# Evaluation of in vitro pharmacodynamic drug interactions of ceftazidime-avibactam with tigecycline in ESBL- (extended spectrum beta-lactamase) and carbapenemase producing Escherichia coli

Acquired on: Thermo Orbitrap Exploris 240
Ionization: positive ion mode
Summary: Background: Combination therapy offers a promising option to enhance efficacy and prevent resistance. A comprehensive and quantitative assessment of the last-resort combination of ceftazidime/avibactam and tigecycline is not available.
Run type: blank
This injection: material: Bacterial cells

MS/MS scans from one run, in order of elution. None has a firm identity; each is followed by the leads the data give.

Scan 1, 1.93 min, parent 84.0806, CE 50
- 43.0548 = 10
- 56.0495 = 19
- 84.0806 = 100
Composition C5H10N+; not identified further. A better scan would help confirm this. The spectrum may be mixed.
Peak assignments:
84.0806 precursor
56.0495 C3H6N+
43.0548 C3H7+

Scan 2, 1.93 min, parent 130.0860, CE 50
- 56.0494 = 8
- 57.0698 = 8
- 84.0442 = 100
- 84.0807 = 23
Tentatively Pipecolic acid, O=C(O)C1CCCCN1 (C6H11NO2, [M+H]+). Class: Carboxylic acids and derivatives. The spectrum may be mixed.
Ranked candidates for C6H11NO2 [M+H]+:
Pipecolic acid, O=C(O)C1CCCCN1, p=65%
something else, p=35%
Peak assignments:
84.0807 C5H10N+
84.0442 C4H6NO+
57.0698 C4H9+
56.0494 C3H6N+

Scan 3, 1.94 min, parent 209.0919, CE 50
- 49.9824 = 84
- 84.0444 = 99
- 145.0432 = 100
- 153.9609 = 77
Composition C10H13N2O3+; not identified further. A better scan would help confirm this. Much of the strong signal is not assigned to this ion.

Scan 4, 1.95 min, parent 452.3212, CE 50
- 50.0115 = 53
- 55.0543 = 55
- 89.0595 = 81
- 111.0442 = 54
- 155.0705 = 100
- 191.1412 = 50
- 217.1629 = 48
[M+NH4]+ of C22H42O8; probably Bis[2-(2-butoxyethoxy)ethyl] hexandioate, CCCCOCCOCCOC(=O)CCCCC(=O)OCCOCCOCCCC or a near isomer.
Ranked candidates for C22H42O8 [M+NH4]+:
Bis[2-(2-butoxyethoxy)ethyl] hexandioate, CCCCOCCOCCOC(=O)CCCCC(=O)OCCOCCOCCCC, p=27%
bis[2-[2-(2-methylpropoxy)ethoxy]ethyl] hexanedioate, CC(C)COCCOCCOC(=O)CCCCC(=O)OCCOCCOCC(C)C, p=4%
something else, p=69%
Peak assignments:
155.0705 C8H11O3+
111.0442 C6H7O2+
89.0595 C4H9O2+
55.0543 C4H7+

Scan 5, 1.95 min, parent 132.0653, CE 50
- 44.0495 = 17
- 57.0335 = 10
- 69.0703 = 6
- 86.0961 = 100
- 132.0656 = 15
Composition C5H10NO3+; not identified further. Much of the strong signal is not assigned to this ion. The spectrum may be mixed.

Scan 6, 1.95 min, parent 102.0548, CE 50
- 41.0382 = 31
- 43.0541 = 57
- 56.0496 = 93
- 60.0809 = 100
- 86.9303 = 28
Ion C4H8NO2+, likely [M+H]+ of C4H7NO2; structure open. The spectrum may be mixed.
Peak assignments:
56.0496 C3H6N+
43.0541 C3H7+
41.0382 C3H5+

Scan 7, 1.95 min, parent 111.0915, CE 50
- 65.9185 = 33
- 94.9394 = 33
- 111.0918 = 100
Tentative composition C6H11N2+. This ion alone may not settle the call.

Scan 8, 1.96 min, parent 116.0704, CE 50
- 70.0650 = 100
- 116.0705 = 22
Tentatively Proline, O=C(O)C1CCCN1 or a related isomer (C5H9NO2, [M+H]+). Class: Carboxylic acids and derivatives.
Ranked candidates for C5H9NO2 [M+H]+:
Proline, O=C(O)C1CCCN1, p=45%
something else, p=55%
Peak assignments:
116.0705 precursor
70.0650 C4H8N+

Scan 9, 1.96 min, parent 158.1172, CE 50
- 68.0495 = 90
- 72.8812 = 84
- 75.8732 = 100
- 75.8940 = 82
Tentative composition C8H16NO2+. Much of the strong signal is not assigned to this ion.

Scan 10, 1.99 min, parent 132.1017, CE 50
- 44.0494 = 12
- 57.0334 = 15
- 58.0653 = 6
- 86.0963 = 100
[M+H]+ of C6H13NO2; probably Leucine, CC(C)CC(N)C(=O)O or a near isomer. Class: Carboxylic acids and derivatives.
Ranked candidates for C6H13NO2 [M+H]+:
Leucine, CC(C)CC(N)C(=O)O, p=82%
something else, p=18%
Peak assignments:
86.0963 C5H12N+
58.0653 C3H8N+
57.0334 C3H5O+
44.0494 C2H6N+

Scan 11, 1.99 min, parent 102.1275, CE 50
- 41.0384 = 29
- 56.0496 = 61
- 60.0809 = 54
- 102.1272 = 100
Composition C6H16N+; not identified further. Class: Organonitrogen compounds.
Peak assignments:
102.1272 precursor
60.0809 C3H10N+
41.0384 C3H5+

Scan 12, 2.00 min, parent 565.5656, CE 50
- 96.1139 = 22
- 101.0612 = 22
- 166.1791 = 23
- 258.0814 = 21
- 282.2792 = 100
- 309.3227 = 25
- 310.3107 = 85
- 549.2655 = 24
Tentatively N-[2-(hexadecanoylamino)ethyl]octadecanamide, CCCCCCCCCCCCCCCCCC(=O)NCCNC(=O)CCCCCCCCCCCCCCC or a related isomer (C36H72N2O2, [M+H]+). A better scan would help confirm this.
Ranked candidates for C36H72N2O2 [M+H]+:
N-[2-(hexadecanoylamino)ethyl]octadecanamide, CCCCCCCCCCCCCCCCCC(=O)NCCNC(=O)CCCCCCCCCCCCCCC, p=69%
something else, p=31%
Peak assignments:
310.3107 C20H40NO+
282.2792 C18H36NO+

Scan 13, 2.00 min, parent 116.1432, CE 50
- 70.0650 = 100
Tentative composition C7H18N+. Much of the strong signal is not assigned to this ion. The spectrum may be mixed.

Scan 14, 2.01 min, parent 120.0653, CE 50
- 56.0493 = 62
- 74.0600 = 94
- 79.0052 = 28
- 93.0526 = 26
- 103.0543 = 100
Ion C4H10NO3+, likely [M+H]+ of C4H9NO3; structure open. Class: Carboxylic acids and derivatives.
Ranked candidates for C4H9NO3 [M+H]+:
threonine, CC(O)C(N)C(=O)O, p=32%
Homoserine, NC(CCO)C(=O)O, p=6%
something else, p=62%
Peak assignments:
74.0600 C3H8NO+
56.0493 C3H6N+

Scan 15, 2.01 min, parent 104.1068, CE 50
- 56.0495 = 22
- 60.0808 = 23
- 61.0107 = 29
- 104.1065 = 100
Tentatively Choline, C[N+](C)(C)CCO (C5H14NO, [M]+). Class: Organonitrogen compounds. The spectrum may be mixed.
Ranked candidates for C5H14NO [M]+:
Choline, C[N+](C)(C)CCO, p=54%
something else, p=46%
Peak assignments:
104.1065 precursor
60.0808 C3H10N+
56.0495 C3H6N+

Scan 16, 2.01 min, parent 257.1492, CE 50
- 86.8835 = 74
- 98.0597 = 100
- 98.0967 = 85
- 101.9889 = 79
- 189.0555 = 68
Tentative composition C12H21N2O4+. A better scan would help confirm this. Much of the strong signal is not assigned to this ion.

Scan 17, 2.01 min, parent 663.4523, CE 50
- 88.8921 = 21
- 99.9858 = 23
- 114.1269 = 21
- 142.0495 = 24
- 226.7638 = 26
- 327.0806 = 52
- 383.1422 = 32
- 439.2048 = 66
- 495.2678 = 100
Composition C42H64O4P+; not identified further.

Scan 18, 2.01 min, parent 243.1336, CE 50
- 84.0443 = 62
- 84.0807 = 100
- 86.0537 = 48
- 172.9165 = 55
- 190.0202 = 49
Tentative composition C11H19N2O4+. Class: Carboxylic acids and derivatives.
Peak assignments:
84.0807 C5H10N+
84.0443 C4H6NO+

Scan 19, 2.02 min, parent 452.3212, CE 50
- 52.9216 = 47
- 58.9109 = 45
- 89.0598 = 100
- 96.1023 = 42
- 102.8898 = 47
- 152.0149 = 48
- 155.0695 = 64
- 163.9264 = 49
Composition C22H46NO8+; not identified further. A better scan would help confirm this.

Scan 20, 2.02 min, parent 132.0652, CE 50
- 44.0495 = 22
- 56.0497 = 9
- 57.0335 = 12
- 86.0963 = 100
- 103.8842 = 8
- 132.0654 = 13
Composition C5H10NO3+; not identified further. A better scan would help confirm this. Much of the strong signal is not assigned to this ion. The spectrum may be mixed.

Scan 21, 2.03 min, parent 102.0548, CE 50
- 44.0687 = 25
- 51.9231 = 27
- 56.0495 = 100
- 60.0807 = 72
Ion C4H8NO2+, likely [M+H]+ of C4H7NO2; structure open. The spectrum may be mixed.

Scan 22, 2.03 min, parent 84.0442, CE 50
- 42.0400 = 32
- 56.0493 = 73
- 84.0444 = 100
Composition C4H6NO+; not identified further. A better scan would help confirm this. The spectrum may be mixed.
Peak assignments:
84.0444 precursor
56.0493 C3H6N+

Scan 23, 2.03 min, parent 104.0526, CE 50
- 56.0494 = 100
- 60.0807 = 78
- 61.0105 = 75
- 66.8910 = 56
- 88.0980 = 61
Ion C4H10NS+, likely [M+H]+ of C4H9NS; structure open. The spectrum may be mixed.
Peak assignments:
61.0105 C2H5S+
60.0807 C3H10N+
56.0494 C3H6N+

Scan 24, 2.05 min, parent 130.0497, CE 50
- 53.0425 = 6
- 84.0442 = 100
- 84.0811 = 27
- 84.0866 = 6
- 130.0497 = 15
Ion C5H8NO3+, likely [M+H]+ of C5H7NO3; structure open.
Peak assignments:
130.0497 precursor
84.0442 C4H6NO+

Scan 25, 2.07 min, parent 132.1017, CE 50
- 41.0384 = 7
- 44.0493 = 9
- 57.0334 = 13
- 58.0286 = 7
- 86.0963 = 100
[M+H]+ of C6H13NO2; probably Leucine, CC(C)CC(N)C(=O)O or a near isomer. Class: Carboxylic acids and derivatives.
Ranked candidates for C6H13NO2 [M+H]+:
Leucine, CC(C)CC(N)C(=O)O, p=83%
something else, p=17%
Peak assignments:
86.0963 C5H12N+
58.0286 C2H4NO+
57.0334 C3H5O+
44.0493 C2H6N+
41.0384 C3H5+

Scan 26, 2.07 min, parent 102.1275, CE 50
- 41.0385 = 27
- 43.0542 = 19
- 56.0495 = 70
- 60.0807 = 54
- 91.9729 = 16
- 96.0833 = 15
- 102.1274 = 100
Composition C6H16N+; not identified further.

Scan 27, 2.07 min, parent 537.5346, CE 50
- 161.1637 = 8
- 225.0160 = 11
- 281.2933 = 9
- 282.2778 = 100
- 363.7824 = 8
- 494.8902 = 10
Composition C34H69N2O2+; not identified further. A better scan would help confirm this.

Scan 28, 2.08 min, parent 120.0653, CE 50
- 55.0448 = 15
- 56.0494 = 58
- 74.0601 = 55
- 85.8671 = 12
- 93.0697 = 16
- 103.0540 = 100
Composition C4H10NO3+; not identified further.

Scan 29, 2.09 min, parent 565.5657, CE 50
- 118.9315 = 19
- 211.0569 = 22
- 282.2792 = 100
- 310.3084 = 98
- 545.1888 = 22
Tentative composition C36H73N2O2+.

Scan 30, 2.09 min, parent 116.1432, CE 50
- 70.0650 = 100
Tentative composition C7H18N+. Much of the strong signal is not assigned to this ion. The spectrum may be mixed.

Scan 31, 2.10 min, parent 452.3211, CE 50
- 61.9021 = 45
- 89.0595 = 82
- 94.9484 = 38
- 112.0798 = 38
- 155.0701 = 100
Likely Bis[2-(2-butoxyethoxy)ethyl] hexandioate, CCCCOCCOCCOC(=O)CCCCC(=O)OCCOCCOCCCC (C22H42O8, [M+NH4]+). A better scan would help confirm this.
Ranked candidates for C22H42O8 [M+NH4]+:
Bis[2-(2-butoxyethoxy)ethyl] hexandioate, CCCCOCCOCCOC(=O)CCCCC(=O)OCCOCCOCCCC, p=75%
something else, p=25%
Peak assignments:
155.0701 C8H11O3+
89.0595 C4H9O2+

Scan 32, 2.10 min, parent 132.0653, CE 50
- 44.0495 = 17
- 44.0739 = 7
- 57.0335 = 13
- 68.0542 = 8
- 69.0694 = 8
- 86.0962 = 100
Composition C5H10NO3+; not identified further. Much of the strong signal is not assigned to this ion. The spectrum may be mixed.

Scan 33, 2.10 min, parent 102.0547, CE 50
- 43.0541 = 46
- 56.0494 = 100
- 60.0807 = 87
Ion C4H8NO2+, likely [M+H]+ of C4H7NO2; structure open. The spectrum may be mixed.
Peak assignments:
56.0494 C3H6N+
43.0541 C3H7+

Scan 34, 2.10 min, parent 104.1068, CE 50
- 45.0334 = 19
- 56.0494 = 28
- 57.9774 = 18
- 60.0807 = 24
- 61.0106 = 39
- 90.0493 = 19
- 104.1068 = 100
Composition C5H14NO+; not identified further. A better scan would help confirm this.
